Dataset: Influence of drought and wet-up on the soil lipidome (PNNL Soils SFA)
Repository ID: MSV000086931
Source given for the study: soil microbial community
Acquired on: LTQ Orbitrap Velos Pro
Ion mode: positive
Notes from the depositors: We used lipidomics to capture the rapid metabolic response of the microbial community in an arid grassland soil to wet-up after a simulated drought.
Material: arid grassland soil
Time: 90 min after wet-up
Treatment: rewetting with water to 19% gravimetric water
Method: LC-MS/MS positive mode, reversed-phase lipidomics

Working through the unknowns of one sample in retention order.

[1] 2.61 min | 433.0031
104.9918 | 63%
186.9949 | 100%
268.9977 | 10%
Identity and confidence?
Reads as salt cluster ion (C10H15O10Na6+). Confidence 0.87.

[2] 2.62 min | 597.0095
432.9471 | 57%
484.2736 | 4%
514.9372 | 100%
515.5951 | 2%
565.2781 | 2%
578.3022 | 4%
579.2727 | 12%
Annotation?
Reads as salt cluster ion (C14H21O14Na8+). This scan alone may not settle the call. Confidence 0.92.

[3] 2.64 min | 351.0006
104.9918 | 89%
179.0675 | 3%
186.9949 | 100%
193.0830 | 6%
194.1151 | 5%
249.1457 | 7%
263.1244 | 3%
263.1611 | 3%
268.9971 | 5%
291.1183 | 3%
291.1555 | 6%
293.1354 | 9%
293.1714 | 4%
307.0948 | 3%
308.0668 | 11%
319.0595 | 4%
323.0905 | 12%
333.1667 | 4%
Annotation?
Reads as salt cluster ion (C8H12O8Na5+). Confidence 0.66.

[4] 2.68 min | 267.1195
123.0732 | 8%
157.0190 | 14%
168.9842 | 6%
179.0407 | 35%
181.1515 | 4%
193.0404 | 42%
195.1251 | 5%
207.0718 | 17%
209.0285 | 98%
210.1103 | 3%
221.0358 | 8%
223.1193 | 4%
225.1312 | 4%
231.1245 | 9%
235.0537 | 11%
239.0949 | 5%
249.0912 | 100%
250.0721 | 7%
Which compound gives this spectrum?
Ion formula probably C12H20NaO5+. This scan alone may not settle the call. Some main peaks are unassigned, so the spectrum may be mixed.

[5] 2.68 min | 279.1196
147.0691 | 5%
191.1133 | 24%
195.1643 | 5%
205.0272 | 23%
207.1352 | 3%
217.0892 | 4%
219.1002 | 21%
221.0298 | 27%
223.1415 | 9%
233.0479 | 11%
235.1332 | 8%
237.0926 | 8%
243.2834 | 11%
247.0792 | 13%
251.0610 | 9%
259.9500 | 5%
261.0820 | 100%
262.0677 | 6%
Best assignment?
Ion formula probably C13H20NaO5+. This scan alone may not settle the call. Some main peaks are unassigned, so the spectrum may be mixed.

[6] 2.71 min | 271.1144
104.9919 | 7%
106.9960 | 3%
123.0412 | 8% "C5H8NaO2+"
125.0205 | 5% "C4H6NaO3+"
132.9870 | 2%
137.0570 | 8% "C6H10NaO2+"
138.0649 | 1%
139.0726 | 3% "C6H12NaO2+"
181.0476 | 1%
181.0832 | 4% "C8H14NaO3+ (C3H6O3 lost)"
183.0624 | 3% "C7H12NaO4+ (C4H8O2 lost)"
183.0904 | 1%
188.9987 | 2%
189.0853 | 1%
197.0780 | 44% "C8H14NaO4+ (C3H6O2 lost)"
239.1281 | 2%
253.1221 | 2%
271.1139 | 100% "C11H20NaO6+ (precursor)"
Best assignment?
Ion formula probably C11H20NaO6+. The call may need more than this one scan. Confidence 0.54.

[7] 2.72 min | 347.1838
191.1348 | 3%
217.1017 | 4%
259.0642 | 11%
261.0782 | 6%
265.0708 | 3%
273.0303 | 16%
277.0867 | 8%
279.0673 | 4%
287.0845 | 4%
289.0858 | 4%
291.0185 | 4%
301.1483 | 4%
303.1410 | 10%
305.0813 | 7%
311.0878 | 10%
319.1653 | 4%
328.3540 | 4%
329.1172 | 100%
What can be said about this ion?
Ion formula C20H27O5+; adduct and structure open. This scan alone may not settle the call. Some main peaks are unassigned, so the spectrum may be mixed.

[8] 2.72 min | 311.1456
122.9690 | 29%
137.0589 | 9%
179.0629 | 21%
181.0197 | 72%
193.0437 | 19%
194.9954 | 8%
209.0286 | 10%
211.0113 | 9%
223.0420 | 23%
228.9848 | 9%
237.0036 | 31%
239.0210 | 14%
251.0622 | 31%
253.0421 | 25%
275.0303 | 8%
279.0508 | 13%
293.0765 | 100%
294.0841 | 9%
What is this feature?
Ion formula probably C14H24NaO6+. This scan alone may not settle the call. Some main peaks are unassigned, so the spectrum may be mixed.

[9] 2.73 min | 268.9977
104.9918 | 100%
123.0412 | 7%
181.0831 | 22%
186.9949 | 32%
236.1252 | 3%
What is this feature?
Reads as salt cluster ion (C6H9O6Na4+). This scan alone may not settle the call. Confidence 0.94.

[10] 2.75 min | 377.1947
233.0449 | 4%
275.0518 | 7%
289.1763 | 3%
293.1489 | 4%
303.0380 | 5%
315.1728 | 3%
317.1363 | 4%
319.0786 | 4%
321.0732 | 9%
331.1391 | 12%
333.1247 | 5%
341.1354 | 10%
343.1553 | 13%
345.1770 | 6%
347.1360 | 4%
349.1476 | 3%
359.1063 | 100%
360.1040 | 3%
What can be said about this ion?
Ion formula C21H29O6+; adduct and structure open. This scan alone may not settle the call. Some main peaks are unassigned, so the spectrum may be mixed.

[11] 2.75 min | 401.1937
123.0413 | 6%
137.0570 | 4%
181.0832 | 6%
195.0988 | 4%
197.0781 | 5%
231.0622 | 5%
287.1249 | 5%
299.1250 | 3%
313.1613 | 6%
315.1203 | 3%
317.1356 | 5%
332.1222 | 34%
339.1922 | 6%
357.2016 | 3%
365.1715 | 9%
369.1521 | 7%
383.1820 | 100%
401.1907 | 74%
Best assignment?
Tentative formulas, best first: C21H30NaO6+ 0.36. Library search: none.

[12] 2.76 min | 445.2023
237.1273 | 4%
253.1513 | 4%
255.1982 | 4%
313.1779 | 11%
325.1222 | 3%
343.2633 | 4%
357.1413 | 9%
361.1905 | 3%
363.2121 | 5%
371.2063 | 8%
385.1988 | 8%
387.1847 | 5% "C27H28Cl+ (CH2N2O lost)"
399.2693 | 6%
401.2269 | 6%
409.2353 | 12%
413.2070 | 45%
427.1923 | 100% "C28H28ClN2+ (H2O lost)"
428.2281 | 6%
What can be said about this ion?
Ion formula probably C28H30ClN2O+. Confidence 0.63.
Chance of each structure for C28H29ClN2O [M+H]+: 0.39 N#CC(CCCN1CCC(O)(c2ccc(Cl)cc2)CC1)(c1ccccc1)c1ccccc1; 0.61 something else

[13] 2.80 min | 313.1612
95.0461 | 1%
123.0413 | 7% "C5H8NaO2+"
137.0571 | 3% "C6H10NaO2+"
138.0648 | 6%
181.0832 | 53% "C8H14NaO3+"
183.0623 | 21% "C7H12NaO4+"
195.0988 | 9% "C9H16NaO3+"
209.0781 | 2%
255.1199 | 9% "C11H20NaO5+ (C3H6O lost)"
281.1353 | 1%
283.1144 | 2%
313.1609 | 100% "C14H26NaO6+ (precursor)"
What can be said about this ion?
C14H26NaO6+; most likely C14H26O6 as [M+Na]+. No structure assigned. Confidence 0.88.

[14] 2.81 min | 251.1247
123.0414 | 1%
163.1091 | 2% "C9H16NaO+ (C3H4O3 lost)"
177.0542 | 4%
193.0832 | 34% "C9H14NaO3+ (C3H6O lost)"
195.0648 | 5%
205.1201 | 1%
233.1150 | 4% "C12H18NaO3+ (H2O lost)"
251.1246 | 100% "C12H20NaO4+ (precursor)"
Which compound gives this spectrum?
Ion formula probably C12H20NaO4+. Possibly formed in the source. Confidence 0.51.

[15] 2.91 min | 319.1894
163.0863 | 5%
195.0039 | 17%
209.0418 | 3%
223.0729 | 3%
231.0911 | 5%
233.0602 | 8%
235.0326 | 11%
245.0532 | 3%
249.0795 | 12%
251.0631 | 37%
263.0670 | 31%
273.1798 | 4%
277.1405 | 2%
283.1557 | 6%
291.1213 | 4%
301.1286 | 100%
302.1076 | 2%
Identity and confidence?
Ion formula C19H27O4+; adduct and structure open. This scan alone may not settle the call. Some main peaks are unassigned, so the spectrum may be mixed.

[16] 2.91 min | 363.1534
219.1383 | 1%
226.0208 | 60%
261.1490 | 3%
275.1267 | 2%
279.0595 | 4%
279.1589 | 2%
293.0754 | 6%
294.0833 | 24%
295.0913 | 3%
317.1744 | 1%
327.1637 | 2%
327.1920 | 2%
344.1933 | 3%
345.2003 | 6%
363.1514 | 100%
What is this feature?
Tentative formulas, best first: C18H23N2O6+ 0.53. The first would be C18H22N2O6 as [M+H]+. Assuming C18H23N2O6+: peaks explained: 295.0913 C13H15N2O6+, 293.0754 C13H13N2O6+, 279.0595 C12H11N2O6+. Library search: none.

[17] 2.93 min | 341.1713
123.0412 | 9% "C5H8NaO2+"
137.0569 | 9% "C6H10NaO2+"
183.0623 | 9% "C7H12NaO4+"
193.0831 | 19% "C9H14NaO3+"
197.0780 | 9% "C8H14NaO4+"
209.0779 | 8% "C9H14NaO4+"
217.0466 | 100% "C10H10NaO4+"
255.0990 | 6% "C14H16NaO3+ (C5H10O lost)"
257.1154 | 10% "C16H17O3+ (C3H9NaO lost)"
267.1196 | 8%
271.0934 | 14% "C14H16NaO4+ (C5H10 lost)"
273.1097 | 20% "C14H18NaO4+ (C5H8 lost)"
285.1090 | 92% "C15H18NaO4+ (C4H8 lost)"
298.9764 | 14%
313.1766 | 21% "C18H26NaO3+ (CO lost)"
323.0909 | 8%
323.1625 | 19%
341.1728 | 97% "C19H26NaO4+ (precursor)"
What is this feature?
C19H26NaO4+; most likely C19H26O4 as [M+Na]+. No structure assigned. Another ion of the same compound would help confirm this. Confidence 0.88.

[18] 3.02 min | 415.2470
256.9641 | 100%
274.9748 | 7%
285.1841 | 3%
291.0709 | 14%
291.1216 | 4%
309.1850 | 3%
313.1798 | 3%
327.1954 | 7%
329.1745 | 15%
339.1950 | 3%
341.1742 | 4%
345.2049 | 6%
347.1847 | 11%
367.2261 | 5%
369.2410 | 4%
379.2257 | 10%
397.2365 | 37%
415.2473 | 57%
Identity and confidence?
C25H35O5+; most likely C25H34O5 as [M+H]+. No structure assigned.

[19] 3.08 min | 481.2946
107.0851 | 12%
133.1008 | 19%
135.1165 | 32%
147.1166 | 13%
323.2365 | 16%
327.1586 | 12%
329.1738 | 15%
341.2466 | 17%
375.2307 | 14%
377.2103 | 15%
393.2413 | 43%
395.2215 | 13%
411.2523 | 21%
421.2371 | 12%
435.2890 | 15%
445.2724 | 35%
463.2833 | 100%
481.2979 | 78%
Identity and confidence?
Precursor loses H2O to 463.2833, 2 H2O to 445.2724, CH2O2 to 435.2890. Tentative formulas, best first: C30H41O5+ 0.87. Assuming C30H41O5+: fragment formulas: 463.2833 C30H39O4+, 445.2724 C30H37O3+, 435.2890 C29H39O3+, 421.2371 C27H33O4+, 411.2523 C26H35O4+, 395.2215 C25H31O4+, 393.2413 C26H33O3+, 377.2103 C25H29O3+, 375.2307 C26H31O2+, 341.2466 C23H33O2+, 329.1738 C20H25O4+, 327.1586 C20H23O4+, 323.2365 C23H31O+, 147.1166 C11H15+, 135.1165 C10H15+, 133.1008 C10H13+, 107.0851 C8H11+. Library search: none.

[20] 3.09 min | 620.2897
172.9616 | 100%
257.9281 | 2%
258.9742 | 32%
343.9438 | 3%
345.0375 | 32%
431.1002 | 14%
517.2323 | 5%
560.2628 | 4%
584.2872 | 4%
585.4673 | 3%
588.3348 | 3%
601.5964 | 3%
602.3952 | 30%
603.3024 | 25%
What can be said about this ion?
Ion formula probably C28H46NO14+. This scan alone may not settle the call. Some main peaks are unassigned, so the spectrum may be mixed.

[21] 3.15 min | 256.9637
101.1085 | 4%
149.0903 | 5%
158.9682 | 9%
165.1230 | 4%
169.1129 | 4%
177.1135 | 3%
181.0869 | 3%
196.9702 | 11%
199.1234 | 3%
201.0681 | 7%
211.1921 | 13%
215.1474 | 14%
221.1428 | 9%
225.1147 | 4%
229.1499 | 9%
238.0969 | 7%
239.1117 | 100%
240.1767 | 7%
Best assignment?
Reads as inorganic or metal-containing ion. This scan alone may not settle the call. Confidence 0.78.

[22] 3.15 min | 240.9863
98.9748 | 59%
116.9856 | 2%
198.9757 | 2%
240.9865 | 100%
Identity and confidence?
Reads as inorganic or metal-containing ion. Confidence 0.80.

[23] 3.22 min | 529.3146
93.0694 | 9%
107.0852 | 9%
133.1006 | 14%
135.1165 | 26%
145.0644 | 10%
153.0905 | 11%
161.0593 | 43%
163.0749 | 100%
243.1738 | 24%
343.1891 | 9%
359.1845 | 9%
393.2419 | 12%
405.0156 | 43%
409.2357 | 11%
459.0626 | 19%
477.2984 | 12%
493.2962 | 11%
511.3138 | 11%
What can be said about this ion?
Low-mass fragments fit 135.1165 C10H15+, 133.1006 C10H13+, 107.0852 C8H11+, 93.0694 C7H9+. Formula: undetermined. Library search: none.

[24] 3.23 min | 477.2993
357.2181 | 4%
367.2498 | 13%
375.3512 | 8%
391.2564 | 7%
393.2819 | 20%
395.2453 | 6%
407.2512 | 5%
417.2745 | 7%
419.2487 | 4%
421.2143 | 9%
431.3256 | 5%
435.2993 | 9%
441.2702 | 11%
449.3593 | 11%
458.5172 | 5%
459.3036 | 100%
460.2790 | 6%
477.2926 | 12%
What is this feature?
Ion formula probably C31H41O4+. Possibly formed in the source. Some main peaks are unassigned, so the spectrum may be mixed.

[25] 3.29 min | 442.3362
91.8627 | 2%
99.0810 | 2%
101.0955 | 3%
115.0749 | 12% "C6H11O2+"
117.0906 | 100% "C6H13O2+"
136.0592 | 2%
175.1324 | 36% "C9H19O3+"
210.0799 | 4%
231.8213 | 2%
233.1741 | 14% "C12H25O4+"
251.1848 | 3%
313.1731 | 2%
339.7250 | 2%
370.1327 | 4%
406.2478 | 4%
407.2228 | 3%
424.2112 | 4%
424.2528 | 11%
Annotation?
[M+NH4]+ of C21H44O8, probably PPG (7), CC(O)COC(C)COC(C)COC(C)COC(C)COC(C)COC(C)CO. Confidence 0.75.
Chance of each structure for C21H44O8 [M+NH4]+: 0.75 PPG (7), CC(O)COC(C)COC(C)COC(C)COC(C)COC(C)COC(C)CO; 0.25 something else
